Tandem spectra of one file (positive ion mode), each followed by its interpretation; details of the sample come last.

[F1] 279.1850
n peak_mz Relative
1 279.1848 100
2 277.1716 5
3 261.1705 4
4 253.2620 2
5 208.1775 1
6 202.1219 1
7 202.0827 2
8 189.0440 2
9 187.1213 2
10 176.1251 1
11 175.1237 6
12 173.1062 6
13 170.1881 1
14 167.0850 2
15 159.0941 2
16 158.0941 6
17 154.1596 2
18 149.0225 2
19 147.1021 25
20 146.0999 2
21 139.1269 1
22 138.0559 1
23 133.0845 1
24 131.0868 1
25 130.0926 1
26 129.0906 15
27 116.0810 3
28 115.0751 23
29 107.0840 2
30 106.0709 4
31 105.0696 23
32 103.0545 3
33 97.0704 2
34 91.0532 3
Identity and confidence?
Best ion formula, uncertain: C19H23N2+. A better scan would help confirm this. tR 3.1 min.

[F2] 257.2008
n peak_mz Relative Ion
1 257.2010 100 precursor
2 255.1880 7
3 242.1066 2
4 241.0960 2
5 240.1413 2
6 239.1154 2
7 238.1805 2
8 238.1208 5
9 229.0983 2
10 228.0891 3
11 225.0905 3
12 202.1299 2
13 201.1297 2
14 200.1020 3
15 187.1225 10 C12H15N2+ (loss of C5H10)
16 178.0807 2
17 171.0558 2
18 166.1501 2
19 165.1325 2
20 153.1386 20 C9H17N2+ (loss of C8H8)
21 151.1265 3
22 134.9556 2
23 129.0890 3
24 115.0752 4
25 115.0507 2
26 106.0734 4
27 105.0700 31 C8H9+ (loss of C9H16N2)
28 103.0553 8
29 91.0531 3 C7H7+ (loss of C10H18N2)
Identity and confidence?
Best ion formula, uncertain: C17H25N2+. tR 3.1 min.

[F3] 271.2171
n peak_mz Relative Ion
1 271.2176 100 precursor
2 269.2025 3
3 268.2046 1
4 225.1589 1
5 216.1371 3
6 202.1425 1
7 201.1382 7 C13H17N2+ (loss of C5H10)
8 197.0962 1
9 172.1121 1 C12H14N+ (loss of C6H13N)
10 167.1553 4 C10H19N2+ (loss of C8H8)
11 165.1409 1
12 160.0750 1
13 140.1408 1
14 135.0421 1
15 123.0884 1
16 110.0808 1
17 109.0772 1
18 106.0743 2
19 105.0701 16 C8H9+ (loss of C10H18N2)
20 103.0549 2 C8H7+ (loss of C10H20N2)
21 97.0763 1 C5H9N2+ (loss of C13H18)
22 95.0621 1
Which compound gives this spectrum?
Best ion formula, uncertain: C18H27N2+. tR 3.1 min.

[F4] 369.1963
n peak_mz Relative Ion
1 369.1964 100 precursor
2 367.2404 9
3 367.2009 8
4 367.1688 3
5 360.2026 3
6 350.1922 3
7 349.1900 13
8 293.1414 3
9 278.1379 3
10 271.1809 3
11 265.1332 7 C17H17N2O+ (loss of C8H8)
12 257.1217 3
13 239.0738 3
14 238.0838 3
15 228.1023 3
16 219.1747 4
17 201.1609 4
18 200.1059 5 C13H14NO+ (loss of C12H11N)
19 188.0707 3
20 174.0769 3
21 155.0644 3
22 153.0497 4
23 152.0483 18
24 148.1147 3
25 145.0958 3
26 135.0773 3
27 131.0844 3 C10H11+
28 129.0697 3 C10H9+
29 114.0583 3
30 109.1019 3 C8H13+
31 106.0709 6
32 105.0702 64 C8H9+
33 103.0541 4 C8H7+
Best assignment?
Best ion formula, uncertain: C25H25N2O+. tR 3.1 min.

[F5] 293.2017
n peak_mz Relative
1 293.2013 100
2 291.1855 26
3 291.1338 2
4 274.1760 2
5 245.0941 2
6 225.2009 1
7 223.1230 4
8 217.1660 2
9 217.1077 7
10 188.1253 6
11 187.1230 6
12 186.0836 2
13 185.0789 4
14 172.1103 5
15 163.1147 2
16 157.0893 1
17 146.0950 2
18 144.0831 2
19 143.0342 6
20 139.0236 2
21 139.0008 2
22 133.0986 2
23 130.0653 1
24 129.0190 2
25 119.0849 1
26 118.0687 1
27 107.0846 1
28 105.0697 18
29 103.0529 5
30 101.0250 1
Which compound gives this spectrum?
C20H25N2+; most likely C20H24N2 as [M+H]+. No structure assigned. tR 3.1 min.

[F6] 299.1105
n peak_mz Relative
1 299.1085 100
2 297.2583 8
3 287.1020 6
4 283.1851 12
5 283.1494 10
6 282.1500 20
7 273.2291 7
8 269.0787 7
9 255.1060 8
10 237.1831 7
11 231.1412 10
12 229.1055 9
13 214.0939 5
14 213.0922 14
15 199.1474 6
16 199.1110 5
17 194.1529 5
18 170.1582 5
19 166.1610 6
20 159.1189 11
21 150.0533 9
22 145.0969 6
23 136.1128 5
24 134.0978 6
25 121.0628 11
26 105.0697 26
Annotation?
Small ions: 145.0969 C6H13N2O2+, 136.1128 C9H14N+, 105.0697 C8H9+. Formula: undetermined. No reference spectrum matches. tR 3.1 min.

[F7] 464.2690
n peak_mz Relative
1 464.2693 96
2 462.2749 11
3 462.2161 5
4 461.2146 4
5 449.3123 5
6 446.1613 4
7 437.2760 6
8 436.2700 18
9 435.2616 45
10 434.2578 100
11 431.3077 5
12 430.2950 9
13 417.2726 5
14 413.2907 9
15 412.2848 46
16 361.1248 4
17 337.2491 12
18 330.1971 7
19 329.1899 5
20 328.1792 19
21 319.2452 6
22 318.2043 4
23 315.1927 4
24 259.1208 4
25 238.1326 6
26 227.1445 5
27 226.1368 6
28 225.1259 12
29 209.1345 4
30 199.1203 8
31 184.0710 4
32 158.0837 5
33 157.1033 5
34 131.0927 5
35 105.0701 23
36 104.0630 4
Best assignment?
Neutral losses: CH2O to 434.2578. Small ions: 105.0701 C8H9+. Formula: undetermined. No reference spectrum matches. tR 3.1 min.

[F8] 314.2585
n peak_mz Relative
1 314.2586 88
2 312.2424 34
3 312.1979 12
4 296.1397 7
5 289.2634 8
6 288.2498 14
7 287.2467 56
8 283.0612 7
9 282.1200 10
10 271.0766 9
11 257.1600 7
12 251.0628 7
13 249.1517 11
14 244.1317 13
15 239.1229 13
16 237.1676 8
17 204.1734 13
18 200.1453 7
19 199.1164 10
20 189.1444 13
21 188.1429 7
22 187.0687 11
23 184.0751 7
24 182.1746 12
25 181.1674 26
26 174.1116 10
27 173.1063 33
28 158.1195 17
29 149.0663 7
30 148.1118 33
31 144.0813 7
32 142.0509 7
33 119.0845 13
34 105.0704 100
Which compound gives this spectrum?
Neutral losses: HCN to 287.2467. Small ions: 148.1118 C10H14N+, 144.0813 C10H10N+, 105.0704 C8H9+. Formula candidates: C20H32N3+, score 0.28. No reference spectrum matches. tR 3.1 min.

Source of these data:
Organism: Cyanobacteria
Mass spectrometer: maXis
Data set: Cyanobacteria Plate 32 33 34
